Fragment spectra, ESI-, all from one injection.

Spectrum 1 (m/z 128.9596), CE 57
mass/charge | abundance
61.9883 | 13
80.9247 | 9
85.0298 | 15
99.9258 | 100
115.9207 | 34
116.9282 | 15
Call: Likely inorganic or metal-containing ion. (p = 0.80). Retention 7.2 min.

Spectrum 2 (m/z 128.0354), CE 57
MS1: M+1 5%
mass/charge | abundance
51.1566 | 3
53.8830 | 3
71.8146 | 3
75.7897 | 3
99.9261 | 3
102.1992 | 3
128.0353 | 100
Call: The ion is C5H6NO3-. A better scan would help confirm this. Retention 7.2 min.

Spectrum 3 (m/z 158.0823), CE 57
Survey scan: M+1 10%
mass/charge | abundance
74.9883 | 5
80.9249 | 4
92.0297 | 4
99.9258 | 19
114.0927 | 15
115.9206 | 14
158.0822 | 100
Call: Ion C7H12NO3-, likely [M-H]- of C7H13NO3; structure open. Retention 7.2 min.

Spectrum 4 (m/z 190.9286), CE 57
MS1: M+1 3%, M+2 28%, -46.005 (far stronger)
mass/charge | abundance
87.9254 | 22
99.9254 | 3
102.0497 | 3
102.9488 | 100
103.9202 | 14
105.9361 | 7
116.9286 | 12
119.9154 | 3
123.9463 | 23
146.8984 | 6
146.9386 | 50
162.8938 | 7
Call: Likely inorganic or metal-containing ion. (p = 0.80). Retention 7.2 min.

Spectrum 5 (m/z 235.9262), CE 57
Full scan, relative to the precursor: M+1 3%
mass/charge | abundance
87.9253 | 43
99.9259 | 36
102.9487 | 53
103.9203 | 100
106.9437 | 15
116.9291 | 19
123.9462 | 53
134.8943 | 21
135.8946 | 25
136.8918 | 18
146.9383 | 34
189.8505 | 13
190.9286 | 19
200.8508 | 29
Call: Likely inorganic or metal-containing ion. (p = 0.80). Retention 7.2 min.

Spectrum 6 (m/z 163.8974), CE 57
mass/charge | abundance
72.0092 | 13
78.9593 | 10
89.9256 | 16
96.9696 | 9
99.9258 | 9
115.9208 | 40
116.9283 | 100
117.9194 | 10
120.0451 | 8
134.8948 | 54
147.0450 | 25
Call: Likely inorganic or metal-containing ion. (p = 0.80). Retention 7.2 min.

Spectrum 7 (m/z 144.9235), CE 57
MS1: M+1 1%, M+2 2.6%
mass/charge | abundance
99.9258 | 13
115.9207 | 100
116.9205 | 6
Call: Likely inorganic or metal-containing ion. (p = 0.80). Retention 7.3 min.

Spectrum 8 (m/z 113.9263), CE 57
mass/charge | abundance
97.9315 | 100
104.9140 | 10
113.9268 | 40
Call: Likely inorganic or metal-containing ion. A better scan would help confirm this. (p = 0.78). Retention 7.3 min.

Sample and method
Organism listed for the study: Eggerthella lenta
Acquired on: Thermo Q Exactive HF hybrid Orbitrap
This injection: time: 44; material: Bacterial culture supernatant; arg group: HR; time point: TP3; strain: c; chromatography: HILIC; ACQUITY UPLC BEH Amide (150 x 2.1mm,1.7um)
Dataset: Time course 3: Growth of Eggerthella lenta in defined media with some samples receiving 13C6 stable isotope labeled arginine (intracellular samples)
